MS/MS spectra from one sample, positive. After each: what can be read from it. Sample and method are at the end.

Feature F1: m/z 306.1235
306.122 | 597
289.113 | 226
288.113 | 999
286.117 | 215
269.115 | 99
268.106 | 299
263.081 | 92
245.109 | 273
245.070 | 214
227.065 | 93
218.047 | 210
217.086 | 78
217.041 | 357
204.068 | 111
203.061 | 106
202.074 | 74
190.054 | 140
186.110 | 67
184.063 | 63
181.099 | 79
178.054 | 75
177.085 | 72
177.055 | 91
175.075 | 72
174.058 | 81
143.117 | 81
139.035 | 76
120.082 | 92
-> Tentatively NCCNc1cc2c(cc1F)c(=O)c(C(=O)O)cn2C1CC1 (C15H16FN3O3, [M+H]+). Class: Quinolines and derivatives. Confidence 0.70. Observed at 3.1 min.
Structure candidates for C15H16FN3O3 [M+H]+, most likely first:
- NCCNc1cc2c(cc1F)c(=O)c(C(=O)O)cn2C1CC1 (0.70)
- something else (0.30)
Peaks:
- 120.082 C5H11FNO+
- 217.041 C11H6FN2O2+ (loss of C4H11NO)
- 217.086 C13H13O3+ (loss of C2H4FN3)
- 218.047 C11H7FN2O2+•
- 245.070 C13H10FN2O2+ (loss of C2H7NO)
- 263.081 C13H12FN2O3+ (loss of C2H5N)
- 268.106 C15H14N3O2+ (loss of H3FO)
- 286.117 C15H16N3O3+ (loss of HF)
- 288.113 C15H15FN3O2+ (loss of H2O)
- 306.122 precursor

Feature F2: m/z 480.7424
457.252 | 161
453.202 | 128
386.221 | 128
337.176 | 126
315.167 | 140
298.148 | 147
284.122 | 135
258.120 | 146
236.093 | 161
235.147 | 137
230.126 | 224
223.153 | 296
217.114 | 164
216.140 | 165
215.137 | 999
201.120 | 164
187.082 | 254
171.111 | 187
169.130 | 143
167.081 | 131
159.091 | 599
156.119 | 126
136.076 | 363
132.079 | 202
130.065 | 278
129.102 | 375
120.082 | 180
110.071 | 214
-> Small ions: 159.091 C10H11N2+, 130.065 C9H8N+, 129.102 C6H13N2O+. Observed at 3.2 min.

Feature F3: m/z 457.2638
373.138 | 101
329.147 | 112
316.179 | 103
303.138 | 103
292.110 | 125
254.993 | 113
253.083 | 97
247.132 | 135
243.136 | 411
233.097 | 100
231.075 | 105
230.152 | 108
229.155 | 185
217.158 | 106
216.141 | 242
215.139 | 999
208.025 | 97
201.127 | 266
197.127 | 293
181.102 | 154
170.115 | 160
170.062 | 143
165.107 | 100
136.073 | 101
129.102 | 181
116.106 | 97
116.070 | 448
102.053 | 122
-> Likely formula C21H36N4O7 ([M+H]+, ion C21H37N4O7+). This scan alone may not settle the call. Confidence 0.82. Observed at 3.3 min.
Peaks:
- 116.070 C5H10NO2+
- 116.106 C6H14NO+
- 129.102 C6H13N2O+
- 197.127 C10H17N2O2+
- 201.127 C14H17O+
- 215.139 C10H19N2O3+
- 217.158 C15H21O+
- 229.155 C14H19N3+•
- 230.152 C15H20NO+
- 231.075 C12H11N2O3+
- 243.136 C16H19O2+
- 247.132 C15H19O3+
- 329.147 C18H21N2O4+

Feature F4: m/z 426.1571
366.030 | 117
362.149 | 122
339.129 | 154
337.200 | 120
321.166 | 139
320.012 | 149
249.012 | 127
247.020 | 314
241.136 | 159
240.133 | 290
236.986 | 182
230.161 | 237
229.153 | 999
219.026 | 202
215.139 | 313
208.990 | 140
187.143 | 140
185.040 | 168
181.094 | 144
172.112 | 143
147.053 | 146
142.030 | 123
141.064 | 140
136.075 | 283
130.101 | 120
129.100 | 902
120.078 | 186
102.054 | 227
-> Precursor loses C12H20O10 to 102.054. Small ions: 172.112 C12H14N+, 102.054 C4H8NO2+. Observed at 3.3 min.

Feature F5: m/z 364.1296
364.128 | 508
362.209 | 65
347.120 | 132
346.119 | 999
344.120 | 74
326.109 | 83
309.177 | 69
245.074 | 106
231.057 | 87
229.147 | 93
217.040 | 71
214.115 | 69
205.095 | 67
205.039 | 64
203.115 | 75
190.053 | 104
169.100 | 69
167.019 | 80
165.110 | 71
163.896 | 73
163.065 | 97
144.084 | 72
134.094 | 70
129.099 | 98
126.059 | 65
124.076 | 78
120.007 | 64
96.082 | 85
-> Likely formula C17H18FN3O5 ([M+H]+, ion C17H19FN3O5+). Class: Quinolines and derivatives. This scan alone may not settle the call. Confidence 0.93. Observed at 3.4 min.
Peaks:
- 163.065 C9H8FN2+
- 169.100 C13H13+
- 190.053 C10H7FN2O+•
- 205.039 C10H6FN2O2+
- 205.095 C11H13N2O2+
- 217.040 C11H6FN2O2+
- 231.057 C12H8FN2O2+
- 344.120 C17H18N3O5+ (loss of HF)
- 346.119 C17H17FN3O4+ (loss of H2O)
- 364.128 precursor

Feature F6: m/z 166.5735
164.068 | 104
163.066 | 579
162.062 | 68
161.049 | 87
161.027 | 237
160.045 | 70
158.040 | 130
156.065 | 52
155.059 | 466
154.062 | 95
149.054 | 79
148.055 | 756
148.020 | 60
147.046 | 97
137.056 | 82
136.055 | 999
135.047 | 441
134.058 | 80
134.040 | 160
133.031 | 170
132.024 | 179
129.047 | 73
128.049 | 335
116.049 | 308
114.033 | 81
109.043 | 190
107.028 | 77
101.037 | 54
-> Not annotated. Observed at 3.4 min.

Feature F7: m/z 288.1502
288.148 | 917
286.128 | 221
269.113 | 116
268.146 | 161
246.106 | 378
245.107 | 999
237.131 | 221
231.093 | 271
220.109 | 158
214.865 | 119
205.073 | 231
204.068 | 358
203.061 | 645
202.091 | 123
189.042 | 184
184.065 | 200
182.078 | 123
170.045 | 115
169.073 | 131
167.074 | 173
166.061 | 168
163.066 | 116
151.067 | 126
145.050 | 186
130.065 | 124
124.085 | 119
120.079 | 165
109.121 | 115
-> Composition C16H19FN3O+; not identified further. This scan alone may not settle the call. Observed at 3.4 min.

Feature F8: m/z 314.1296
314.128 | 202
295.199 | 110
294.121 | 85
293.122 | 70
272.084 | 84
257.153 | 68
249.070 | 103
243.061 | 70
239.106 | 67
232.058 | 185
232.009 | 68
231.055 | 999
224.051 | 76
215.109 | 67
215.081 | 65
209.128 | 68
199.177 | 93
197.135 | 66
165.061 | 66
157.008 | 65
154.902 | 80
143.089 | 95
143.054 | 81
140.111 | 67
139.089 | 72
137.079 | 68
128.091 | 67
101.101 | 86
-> Composition C17H17FN3O2+; not identified further. This ion alone may not settle the call. Confidence 0.95. Observed at 3.4 min.
Peaks:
- 215.081 C12H11N2O2+ (loss of C5H6FN)
- 231.055 C12H8FN2O2+ (loss of C5H9N)
- 239.106 C16H15O2+ (loss of CH2FN3)
- 294.121 C17H16N3O2+ (loss of HF)
- 314.128 precursor

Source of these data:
Organisms in the study include: Homo sapiens, Rattus norvegicus
Mass spectrometer: maXis
Preparation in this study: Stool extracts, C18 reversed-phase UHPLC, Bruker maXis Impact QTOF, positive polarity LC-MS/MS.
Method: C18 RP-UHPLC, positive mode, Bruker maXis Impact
Material: stool
Dataset: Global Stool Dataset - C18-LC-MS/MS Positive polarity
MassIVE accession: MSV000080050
